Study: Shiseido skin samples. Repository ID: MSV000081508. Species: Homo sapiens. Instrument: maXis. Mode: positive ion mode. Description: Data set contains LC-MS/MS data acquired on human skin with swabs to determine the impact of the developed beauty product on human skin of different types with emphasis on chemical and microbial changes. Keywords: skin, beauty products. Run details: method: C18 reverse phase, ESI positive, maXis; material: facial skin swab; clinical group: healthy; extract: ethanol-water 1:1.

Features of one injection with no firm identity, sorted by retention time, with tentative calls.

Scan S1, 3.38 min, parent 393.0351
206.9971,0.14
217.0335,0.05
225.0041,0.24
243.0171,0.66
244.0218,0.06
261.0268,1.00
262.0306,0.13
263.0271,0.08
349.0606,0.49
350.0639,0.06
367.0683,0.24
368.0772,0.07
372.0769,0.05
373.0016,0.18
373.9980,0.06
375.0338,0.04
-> Reads as metal adduct ion. Estimated probability 0.58.

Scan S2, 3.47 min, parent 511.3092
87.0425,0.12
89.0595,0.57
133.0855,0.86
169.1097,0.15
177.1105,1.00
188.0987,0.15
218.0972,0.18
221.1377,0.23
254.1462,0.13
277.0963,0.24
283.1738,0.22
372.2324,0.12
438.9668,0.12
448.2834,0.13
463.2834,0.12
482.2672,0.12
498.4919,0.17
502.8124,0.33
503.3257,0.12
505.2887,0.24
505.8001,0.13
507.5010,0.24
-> Ion formula probably C24H47O11+. Class: Organooxygen compounds. Estimated probability 0.75.
Annotated peaks: 283.1738 C12H27O7+; 221.1377 C10H21O5+; 177.1105 C8H17O4+; 133.0855 C6H13O3+; 89.0595 C4H9O2+; 87.0425 C4H7O2+
Ranked candidates for C24H50O13 [M+H-2H2O]+: 0.30 dodecaethylene glycol, OCCOCCOCCOCCOCCOCCOCCOCCOCCOCCOCCOCCO; 0.70 not listed

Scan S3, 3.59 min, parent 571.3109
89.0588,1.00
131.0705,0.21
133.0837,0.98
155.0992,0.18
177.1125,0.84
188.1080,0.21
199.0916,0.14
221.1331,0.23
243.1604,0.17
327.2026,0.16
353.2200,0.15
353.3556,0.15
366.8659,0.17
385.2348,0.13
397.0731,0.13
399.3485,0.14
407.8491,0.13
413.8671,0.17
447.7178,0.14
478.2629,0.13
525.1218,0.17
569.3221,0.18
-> Ion formula probably C29H47O11+. Some main peaks are unassigned, so the spectrum may be mixed.
